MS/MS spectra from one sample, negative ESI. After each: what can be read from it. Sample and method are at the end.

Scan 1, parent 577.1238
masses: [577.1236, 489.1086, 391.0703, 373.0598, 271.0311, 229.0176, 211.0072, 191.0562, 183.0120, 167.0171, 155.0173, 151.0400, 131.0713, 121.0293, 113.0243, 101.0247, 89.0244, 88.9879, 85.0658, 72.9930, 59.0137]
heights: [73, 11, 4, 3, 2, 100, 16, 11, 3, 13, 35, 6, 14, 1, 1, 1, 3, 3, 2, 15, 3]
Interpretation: Ranked ion formulas (unconfirmed): C23H29O15S- 0.88. The first would be C23H30O15S as [M-H]-. Assuming C23H29O15S-: main product ions: 489.1086 C20H25O12S-, 229.0176 C9H9O5S-, 211.0072 C9H7O4S-, 191.0562 C7H11O6-, 167.0171 C8H7O2S-, 155.0173 C7H7O2S-, 151.0400 C8H7O3-, 131.0713 C6H11O3-, 72.9930 C2HO3-. Collision energy 27.5.

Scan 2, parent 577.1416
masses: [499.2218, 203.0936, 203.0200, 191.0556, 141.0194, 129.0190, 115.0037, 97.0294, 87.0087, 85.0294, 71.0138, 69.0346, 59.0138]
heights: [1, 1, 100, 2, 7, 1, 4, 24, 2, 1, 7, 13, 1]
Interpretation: Ranked ion formulas (unconfirmed): C23H29O17- 0.84; C24H33O12S2- 0.13. The first would be C23H30O17 as [M-H]-. Assuming C23H29O17-: assigned ions: 203.0200 C7H7O7-, 141.0194 C6H5O4-, 115.0037 C4H3O4-, 97.0294 C5H5O2-, 71.0138 C3H3O2-, 69.0346 C4H5O-. Collision energy 27.5.

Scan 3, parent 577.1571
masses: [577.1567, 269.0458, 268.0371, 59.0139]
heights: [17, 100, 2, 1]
ion: ["C27H29O14- precursor", "C15H9O5-", null, null]
Interpretation: Tentatively Rhoifolin, CC1OC(OC2C(Oc3cc(O)c4c(=O)cc(-c5ccc(O)cc5)oc4c3)OC(CO)C(O)C2O)C(O)C(O)C1O or a related isomer (C27H30O14, [M-H]-). Class: Flavonoids. Collision energy 27.5.
Ranked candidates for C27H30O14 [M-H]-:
  0.59 Rhoifolin, CC1OC(OC2C(Oc3cc(O)c4c(=O)cc(-c5ccc(O)cc5)oc4c3)OC(CO)C(O)C2O)C(O)C(O)C1O
  0.08 Isorhoifolin, CC1OC(OCC2OC(Oc3cc(O)c4c(=O)cc(-c5ccc(O)cc5)oc4c3)C(O)C(O)C2O)C(O)C(O)C1O
  0.06 Apigenin 5-O-neohesperidoside, CC1OC(OC2C(Oc3cc(O)cc4oc(-c5ccc(O)cc5)cc(=O)c34)OC(CO)C(O)C2O)C(O)C(O)C1O
  0.03 CC1OC(Oc2cc(O)c3c(=O)cc(-c4ccc(O)cc4)oc3c2)C(OC2OC(CO)C(O)C(O)C2O)C(O)C1O
  0.24 none of these

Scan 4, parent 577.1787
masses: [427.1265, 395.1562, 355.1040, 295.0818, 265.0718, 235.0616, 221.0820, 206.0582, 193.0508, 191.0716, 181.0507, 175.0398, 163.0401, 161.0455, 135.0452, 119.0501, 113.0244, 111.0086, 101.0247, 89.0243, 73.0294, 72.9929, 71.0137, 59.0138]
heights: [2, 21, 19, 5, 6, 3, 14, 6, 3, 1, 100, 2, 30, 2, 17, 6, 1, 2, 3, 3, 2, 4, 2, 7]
ion: [null, "C16H27O11-", "C16H19O9-", "C14H15O7-", "C13H13O6-", null, "C12H13O4-", null, null, null, "C9H9O4-", null, "C9H7O3-", null, "C8H7O2-", "C8H7O-", null, null, null, null, null, null, null, "C2H3O2-"]
Interpretation: Ion formula probably C24H33O16-. Collision energy 27.5.

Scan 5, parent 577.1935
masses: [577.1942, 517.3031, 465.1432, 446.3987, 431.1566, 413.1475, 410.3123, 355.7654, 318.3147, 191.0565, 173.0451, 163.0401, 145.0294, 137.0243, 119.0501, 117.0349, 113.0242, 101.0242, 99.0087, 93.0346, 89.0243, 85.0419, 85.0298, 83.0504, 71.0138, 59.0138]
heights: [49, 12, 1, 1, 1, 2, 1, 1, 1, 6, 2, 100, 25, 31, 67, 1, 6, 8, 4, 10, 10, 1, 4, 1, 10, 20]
ion: ["C28H33O13- precursor", null, null, null, null, null, null, null, null, "C7H11O6-", null, "C9H7O3-", "C9H5O2-", "C7H5O3-", "C8H7O-", null, "C5H5O3-", "C4H5O3-", "C4H3O3-", "C6H5O-", "C3H5O3-", null, null, null, "C3H3O2-", "C2H3O2-"]
Interpretation: Tentatively O=C(C=Cc1ccc(O)cc1)OCC1(O)COC(OC2C(OCCc3ccc(O)cc3)OC(CO)C(O)C2O)C1O or a related isomer (C28H34O13, [M-H]-). Collision energy 27.5.

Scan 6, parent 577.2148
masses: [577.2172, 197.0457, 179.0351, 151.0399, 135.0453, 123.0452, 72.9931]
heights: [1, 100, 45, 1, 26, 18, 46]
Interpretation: Ranked ion formulas (unconfirmed): C25H37O15- 0.80. Assuming C25H37O15-: fragment formulas: 197.0457 C9H9O5-, 179.0351 C9H7O4-, 135.0453 C8H7O2-, 123.0452 C7H7O2-, 72.9931 C2HO3-. Collision energy 27.5.

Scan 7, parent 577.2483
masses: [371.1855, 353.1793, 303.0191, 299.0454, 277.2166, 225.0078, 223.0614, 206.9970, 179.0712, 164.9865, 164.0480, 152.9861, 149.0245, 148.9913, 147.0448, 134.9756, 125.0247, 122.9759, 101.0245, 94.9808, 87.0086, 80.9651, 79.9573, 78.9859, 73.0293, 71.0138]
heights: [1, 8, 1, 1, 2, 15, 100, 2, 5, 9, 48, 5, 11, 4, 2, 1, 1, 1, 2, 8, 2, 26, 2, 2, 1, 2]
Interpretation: Ranked ion formulas (unconfirmed): C30H41O9S- 0.59. The first would be C30H42O9S as [M-H]-. Assuming C30H41O9S-: main product ions: 353.1793 C19H29O4S-, 225.0078 C6H9O7S-, 223.0614 C11H11O5-, 179.0712 C10H11O3-, 164.9865 C4H5O5S-, 152.9861 C3H5O5S-, 149.0245 C8H5O3-, 148.9913 C4H5O4S-, 94.9808 CH3O3S-, 80.9651 HO3S-. Collision energy 27.5.

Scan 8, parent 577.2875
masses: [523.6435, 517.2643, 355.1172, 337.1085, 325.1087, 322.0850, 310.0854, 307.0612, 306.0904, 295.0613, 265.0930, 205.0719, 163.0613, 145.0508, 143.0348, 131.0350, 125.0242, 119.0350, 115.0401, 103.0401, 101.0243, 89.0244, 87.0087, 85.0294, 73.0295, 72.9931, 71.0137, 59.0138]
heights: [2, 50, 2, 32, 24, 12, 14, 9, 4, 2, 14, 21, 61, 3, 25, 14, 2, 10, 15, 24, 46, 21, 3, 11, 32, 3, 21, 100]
ion: [null, "C25H41O11- loss of C2H4O2", null, null, null, null, "C18H14O5-•", "C18H11O5-", null, null, "C10H17O8-", "C8H13O6-", "C6H11O5-", null, "C6H7O4-", "C5H7O4-", null, "C4H7O4-", "C5H7O3-", "C4H7O3-", "C4H5O3-", "C3H5O3-", null, "C4H5O2-", "C3H5O2-", null, "C3H3O2-", "C2H3O2-"]
Interpretation: Ion formula probably C27H45O13-. Collision energy 27.5.

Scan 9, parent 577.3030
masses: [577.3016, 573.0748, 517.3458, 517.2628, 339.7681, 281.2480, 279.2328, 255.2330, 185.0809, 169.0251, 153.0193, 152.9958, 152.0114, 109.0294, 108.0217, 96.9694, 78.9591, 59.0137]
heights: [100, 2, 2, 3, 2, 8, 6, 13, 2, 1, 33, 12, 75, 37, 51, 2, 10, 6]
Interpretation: Low-mass fragments fit 109.0294 C6H5O2-, 59.0137 C2H3O2-. Collision energy 27.5.

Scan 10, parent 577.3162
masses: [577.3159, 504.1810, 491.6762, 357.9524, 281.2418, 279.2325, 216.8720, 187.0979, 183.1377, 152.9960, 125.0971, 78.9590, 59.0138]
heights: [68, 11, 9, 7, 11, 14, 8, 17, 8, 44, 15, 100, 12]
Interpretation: Low-mass fragments fit 125.0971 C8H13O-, 59.0138 C2H3O2-. Ranked ion formulas (unconfirmed): C28H50O10P- 0.42. Collision energy 27.5.

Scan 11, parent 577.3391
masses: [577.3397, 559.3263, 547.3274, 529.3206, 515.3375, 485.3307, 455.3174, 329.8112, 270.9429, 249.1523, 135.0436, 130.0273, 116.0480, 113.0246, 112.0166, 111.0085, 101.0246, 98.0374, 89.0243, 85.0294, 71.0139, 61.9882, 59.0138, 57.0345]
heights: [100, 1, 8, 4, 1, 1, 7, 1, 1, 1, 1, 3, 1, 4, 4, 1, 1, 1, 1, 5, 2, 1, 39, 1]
ion: ["C32H49O9- precursor", null, "C31H47O8- loss of CH2O", null, null, null, "C29H43O4-", null, null, null, null, null, null, "C5H5O3-", null, null, null, null, null, "C4H5O2-", "C3H3O2-", null, "C2H3O2-", null]
Interpretation: Likely formula C32H50O9 ([M-H]-, ion C32H49O9-). Collision energy 27.5.

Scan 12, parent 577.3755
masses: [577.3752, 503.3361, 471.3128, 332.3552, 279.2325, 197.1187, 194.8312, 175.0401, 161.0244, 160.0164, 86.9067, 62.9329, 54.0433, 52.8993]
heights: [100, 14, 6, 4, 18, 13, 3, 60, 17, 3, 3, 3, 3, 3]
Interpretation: Ranked ion formulas (unconfirmed): C33H53O8- 0.62. The first would be C33H54O8 as [M-H]-. Assuming C33H53O8-: fragment formulas: 503.3361 C30H47O6-, 471.3128 C29H43O5-, 279.2325 C18H31O2-, 197.1187 C11H17O3-, 175.0401 C10H7O3-, 161.0244 C9H5O3-. Collision energy 27.5.

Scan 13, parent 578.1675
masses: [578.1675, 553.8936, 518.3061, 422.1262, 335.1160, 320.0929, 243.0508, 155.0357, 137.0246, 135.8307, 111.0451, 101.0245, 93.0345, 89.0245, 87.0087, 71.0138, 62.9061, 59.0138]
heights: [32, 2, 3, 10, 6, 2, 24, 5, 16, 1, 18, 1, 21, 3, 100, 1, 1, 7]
ion: ["C30H28NO11- precursor", null, null, "C23H20NO7-", null, null, "C10H11O7-", "C7H7O4-", "C7H5O3-", null, "C6H7O2-", null, "C6H5O-", null, "C3H3O3-", null, null, "C2H3O2-"]
Interpretation: Ion formula probably C30H28NO11-. Collision energy 27.5.
Ranked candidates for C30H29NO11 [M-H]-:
  0.46 COc1ccc2c(c1OC)OC1c3c(-c4ccccc4)cc4c(c3OCC21)NCC1(O4)OC(C(=O)O)C(O)C(O)C1O
  0.54 none of these

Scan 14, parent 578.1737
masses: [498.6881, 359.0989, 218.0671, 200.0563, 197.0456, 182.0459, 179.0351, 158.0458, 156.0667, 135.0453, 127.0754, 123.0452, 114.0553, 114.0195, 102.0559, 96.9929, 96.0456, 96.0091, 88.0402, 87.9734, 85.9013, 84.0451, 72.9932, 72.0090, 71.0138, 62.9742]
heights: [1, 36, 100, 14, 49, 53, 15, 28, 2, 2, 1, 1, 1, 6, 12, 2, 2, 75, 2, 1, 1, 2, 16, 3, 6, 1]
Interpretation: Ranked ion formulas (unconfirmed): C23H32NO16- 0.71; C34H29NO6P- 0.15. Assuming C23H32NO16-: fragments: 359.0989 C15H19O10-, 218.0671 C8H12NO6-, 200.0563 C8H10NO5-, 197.0456 C9H9O5-, 182.0459 C8H8NO4-, 179.0351 C9H7O4-, 158.0458 C6H8NO4-, 114.0195 C4H4NO3-, 102.0559 C4H8NO2-, 96.0091 C4H2NO2-, 72.9932 C2HO3-, 71.0138 C3H3O2-. Collision energy 27.5.

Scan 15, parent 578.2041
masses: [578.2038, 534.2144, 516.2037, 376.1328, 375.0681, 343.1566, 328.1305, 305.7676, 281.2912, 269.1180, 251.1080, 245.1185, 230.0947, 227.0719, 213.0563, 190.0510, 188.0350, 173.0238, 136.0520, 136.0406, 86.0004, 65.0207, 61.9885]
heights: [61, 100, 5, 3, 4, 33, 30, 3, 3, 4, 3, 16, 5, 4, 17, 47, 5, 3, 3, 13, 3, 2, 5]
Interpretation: Mass differences fit CO2 to 534.2144. Ranked ion formulas (unconfirmed): C31H32NO10- 0.70. The first would be C31H33NO10 as [M-H]-. Assuming C31H32NO10-: fragments: 534.2144 C30H32NO8-, 516.2037 C30H30NO7-, 343.1566 C20H23O5-, 269.1180 C17H17O3-, 245.1185 C15H17O3-, 227.0719 C14H11O3-, 213.0563 C13H9O3-, 190.0510 C10H8NO3-, 188.0350 C10H6NO3-, 136.0406 C7H6NO2-. Collision energy 27.5.

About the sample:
Organism listed for the study: Coptis chinensis
Acquired on: Q Exactive
Data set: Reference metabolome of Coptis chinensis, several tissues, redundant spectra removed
